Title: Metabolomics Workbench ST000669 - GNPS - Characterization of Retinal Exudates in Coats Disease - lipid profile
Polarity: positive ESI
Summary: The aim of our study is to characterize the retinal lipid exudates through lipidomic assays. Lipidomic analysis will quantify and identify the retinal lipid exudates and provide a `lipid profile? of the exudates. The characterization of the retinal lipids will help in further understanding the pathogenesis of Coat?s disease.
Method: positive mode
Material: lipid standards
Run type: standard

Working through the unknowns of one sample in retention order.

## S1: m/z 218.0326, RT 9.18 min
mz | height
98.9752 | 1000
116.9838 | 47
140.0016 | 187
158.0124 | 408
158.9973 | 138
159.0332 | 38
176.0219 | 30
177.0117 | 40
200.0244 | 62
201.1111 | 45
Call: Probably not a sample metabolite as such: calcium adduct ion, CaC6H12NO5+.

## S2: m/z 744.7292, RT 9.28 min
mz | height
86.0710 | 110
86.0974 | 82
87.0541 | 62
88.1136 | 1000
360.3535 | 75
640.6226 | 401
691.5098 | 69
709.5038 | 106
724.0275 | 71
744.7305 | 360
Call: Small ions: 87.0541 C3H7N2O+, 86.0974 C5H12N+.

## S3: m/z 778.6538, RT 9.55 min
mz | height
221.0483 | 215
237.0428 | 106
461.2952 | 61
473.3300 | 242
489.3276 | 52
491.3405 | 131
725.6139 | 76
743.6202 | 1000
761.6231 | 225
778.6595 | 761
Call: Losses from the precursor: NH3 to 761.6231, H2O + NH3 to 743.6202.

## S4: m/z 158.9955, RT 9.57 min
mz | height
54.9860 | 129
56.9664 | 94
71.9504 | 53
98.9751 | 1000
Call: Likely inorganic or metal-containing ion.

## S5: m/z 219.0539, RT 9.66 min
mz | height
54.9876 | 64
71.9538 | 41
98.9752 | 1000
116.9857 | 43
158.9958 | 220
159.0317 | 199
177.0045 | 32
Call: Likely metal adduct ion.

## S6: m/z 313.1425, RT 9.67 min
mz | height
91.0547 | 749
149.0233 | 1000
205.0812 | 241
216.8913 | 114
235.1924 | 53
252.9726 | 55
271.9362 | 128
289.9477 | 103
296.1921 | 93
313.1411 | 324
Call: Likely Benzyl butyl phthalate, CCCCOC(=O)c1ccccc1C(=O)OCc1ccccc1 or a close isomer (C19H20O4, [M+H]+). This scan alone may not settle the call.
Possible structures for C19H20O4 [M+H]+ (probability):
Benzyl butyl phthalate, CCCCOC(=O)c1ccccc1C(=O)OCc1ccccc1: 84%
something else: 16%
Peak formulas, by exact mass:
m/z 91.0547 C7H7+
m/z 149.0233 C8H5O3+
m/z 313.1411 C19H21O4+ (precursor)

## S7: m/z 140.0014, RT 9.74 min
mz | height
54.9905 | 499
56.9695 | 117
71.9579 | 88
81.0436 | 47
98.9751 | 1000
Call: Likely inorganic or metal-containing ion.

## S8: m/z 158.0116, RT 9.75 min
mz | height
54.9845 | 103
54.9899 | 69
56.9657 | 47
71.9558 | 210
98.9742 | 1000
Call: Likely inorganic or metal-containing ion.

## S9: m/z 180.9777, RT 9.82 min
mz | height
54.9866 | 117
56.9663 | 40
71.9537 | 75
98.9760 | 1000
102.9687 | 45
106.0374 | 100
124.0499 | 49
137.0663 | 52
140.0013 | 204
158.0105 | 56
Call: Likely inorganic or metal-containing ion.

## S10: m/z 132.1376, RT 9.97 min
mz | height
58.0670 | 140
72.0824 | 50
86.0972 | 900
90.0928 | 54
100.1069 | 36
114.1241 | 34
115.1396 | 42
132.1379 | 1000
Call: Likely formula C7H17NO ([M+H]+, ion C7H18NO+). Class: Organonitrogen compounds.
Peak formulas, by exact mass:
m/z 86.0972 C5H12N+ (C2H6O lost)
m/z 132.1379 C7H18NO+ (precursor)

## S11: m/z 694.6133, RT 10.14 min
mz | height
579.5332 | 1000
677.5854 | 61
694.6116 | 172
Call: Formula candidates: C46H80NO3+ (score 0.80, explains 89%). The first would be C46H76O3 as [M+NH4]+.

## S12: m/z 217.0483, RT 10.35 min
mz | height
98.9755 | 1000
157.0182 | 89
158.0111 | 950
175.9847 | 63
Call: Formula candidates: C7H10ClN4O2+ (score 0.15, explains 60%).

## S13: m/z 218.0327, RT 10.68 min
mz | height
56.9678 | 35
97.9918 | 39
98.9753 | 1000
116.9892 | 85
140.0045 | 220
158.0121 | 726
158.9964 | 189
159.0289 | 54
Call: Probably not a sample metabolite as such: calcium adduct ion, CaC6H12NO5+.

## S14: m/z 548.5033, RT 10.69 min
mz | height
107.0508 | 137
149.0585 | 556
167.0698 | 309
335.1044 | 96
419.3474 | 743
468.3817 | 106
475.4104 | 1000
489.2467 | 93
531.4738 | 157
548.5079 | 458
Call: Likely Irganox 1076, CCCCCCCCCCCCCCCCCCOC(=O)CCc1cc(C(C)(C)C)c(O)c(C(C)(C)C)c1 or a close isomer (C35H62O3, [M+NH4]+). This scan alone may not settle the call.
Possible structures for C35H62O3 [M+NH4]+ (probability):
Irganox 1076, CCCCCCCCCCCCCCCCCCOC(=O)CCc1cc(C(C)(C)C)c(O)c(C(C)(C)C)c1: 75%
something else: 25%
Peak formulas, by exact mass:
m/z 149.0585 C9H9O2+
m/z 167.0698 C9H11O3+
m/z 475.4104 C31H55O3+ (C4H11N lost)
m/z 531.4738 C35H63O3+ (NH3 lost)
m/z 548.5079 C35H66NO3+ (precursor)

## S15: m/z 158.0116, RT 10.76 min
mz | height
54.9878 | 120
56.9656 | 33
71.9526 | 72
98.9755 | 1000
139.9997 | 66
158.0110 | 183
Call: Likely inorganic or metal-containing ion.

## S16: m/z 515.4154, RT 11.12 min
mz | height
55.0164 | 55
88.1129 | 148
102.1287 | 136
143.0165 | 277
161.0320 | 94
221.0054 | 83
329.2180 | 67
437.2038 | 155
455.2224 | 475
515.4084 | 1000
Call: Small ions: 102.1287 C6H16N+, 88.1129 C5H14N+, 55.0164 C3H3O+.

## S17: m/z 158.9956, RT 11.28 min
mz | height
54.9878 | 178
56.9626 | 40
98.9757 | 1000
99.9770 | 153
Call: Likely inorganic or metal-containing ion.

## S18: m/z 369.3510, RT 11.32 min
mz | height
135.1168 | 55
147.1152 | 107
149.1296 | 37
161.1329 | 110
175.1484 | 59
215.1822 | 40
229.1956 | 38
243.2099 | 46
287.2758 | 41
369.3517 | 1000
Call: Tentatively Cholesterol, CC(C)CCCC(C)C1CCC2C3CC=C4CC(O)CCC4(C)C3CCC12C or a related isomer (C27H46O, [M+H-H2O]+).
Possible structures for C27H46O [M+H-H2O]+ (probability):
Cholesterol, CC(C)CCCC(C)C1CCC2C3CC=C4CC(O)CCC4(C)C3CCC12C: 43%
something else: 57%
Peak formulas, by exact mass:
m/z 135.1168 C10H15+
m/z 161.1329 C12H17+
m/z 175.1484 C13H19+
m/z 229.1956 C17H25+
m/z 243.2099 C18H27+
m/z 287.2758 C21H35+ (C6H10 lost)
m/z 369.3517 C27H45+ (precursor)

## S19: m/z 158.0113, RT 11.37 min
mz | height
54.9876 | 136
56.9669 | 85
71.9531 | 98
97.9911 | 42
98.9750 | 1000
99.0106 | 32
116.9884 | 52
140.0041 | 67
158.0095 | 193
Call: Likely inorganic or metal-containing ion.

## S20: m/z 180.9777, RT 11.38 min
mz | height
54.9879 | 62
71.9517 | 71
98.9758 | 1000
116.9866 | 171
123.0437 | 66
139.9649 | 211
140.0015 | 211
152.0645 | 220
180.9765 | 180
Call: Likely inorganic or metal-containing ion.

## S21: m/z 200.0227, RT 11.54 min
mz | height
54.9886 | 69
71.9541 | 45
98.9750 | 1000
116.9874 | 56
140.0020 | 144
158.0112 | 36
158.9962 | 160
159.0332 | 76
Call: Probably not a sample metabolite as such: calcium adduct ion, CaC6H10NO4+.

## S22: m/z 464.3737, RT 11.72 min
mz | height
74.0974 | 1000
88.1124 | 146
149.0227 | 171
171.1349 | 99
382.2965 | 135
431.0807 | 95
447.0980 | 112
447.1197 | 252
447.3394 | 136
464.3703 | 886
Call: Best ion formula, uncertain: C28H50NO4+.
Peak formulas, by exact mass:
m/z 74.0974 C4H12N+
m/z 88.1124 C5H14N+
m/z 149.0227 C8H5O3+
m/z 382.2965 C22H40NO4+ (C6H10 lost)
m/z 464.3703 C28H50NO4+ (precursor)

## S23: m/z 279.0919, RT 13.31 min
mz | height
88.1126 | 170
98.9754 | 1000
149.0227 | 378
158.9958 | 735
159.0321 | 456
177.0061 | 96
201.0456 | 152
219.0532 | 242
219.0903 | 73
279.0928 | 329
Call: Likely metal adduct ion.

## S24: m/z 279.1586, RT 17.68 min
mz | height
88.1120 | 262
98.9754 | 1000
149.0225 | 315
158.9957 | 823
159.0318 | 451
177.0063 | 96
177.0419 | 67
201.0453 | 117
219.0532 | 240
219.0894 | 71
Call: Probably not a sample metabolite as such: calcium adduct ion, CaC10H27N2O4+.

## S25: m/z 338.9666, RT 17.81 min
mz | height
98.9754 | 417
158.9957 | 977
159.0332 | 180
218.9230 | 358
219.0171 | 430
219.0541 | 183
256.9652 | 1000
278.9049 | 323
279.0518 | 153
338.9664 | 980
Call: Likely inorganic or metal-containing ion. This scan alone may not settle the call.

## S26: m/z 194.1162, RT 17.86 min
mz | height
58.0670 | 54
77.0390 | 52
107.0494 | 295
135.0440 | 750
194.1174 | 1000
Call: Tentatively (4-carboxyphenyl)methyl-trimethylazanium, C[N+](C)(C)Cc1ccc(C(=O)O)cc1 (C11H16NO2, [M]+).
Possible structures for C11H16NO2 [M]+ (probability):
(4-carboxyphenyl)methyl-trimethylazanium, C[N+](C)(C)Cc1ccc(C(=O)O)cc1: 56%
(3-carboxyphenyl)methyl-trimethylazanium, C[N+](C)(C)Cc1cccc(C(=O)O)c1: 6%
something else: 38%
Peak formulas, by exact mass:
m/z 77.0390 C6H5+
m/z 107.0494 C7H7O+ (C4H9NO lost)
m/z 135.0440 C8H7O2+ (C3H9N lost)
m/z 194.1174 C11H16NO2+ (precursor)

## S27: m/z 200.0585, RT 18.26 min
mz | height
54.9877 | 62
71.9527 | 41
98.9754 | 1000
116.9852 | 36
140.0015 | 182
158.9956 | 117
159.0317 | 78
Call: Probably not a sample metabolite as such: calcium adduct ion, CaC7H14NO3+.

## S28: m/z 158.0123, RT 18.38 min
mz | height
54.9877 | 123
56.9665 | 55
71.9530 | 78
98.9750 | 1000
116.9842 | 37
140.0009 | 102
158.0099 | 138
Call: Likely inorganic or metal-containing ion.
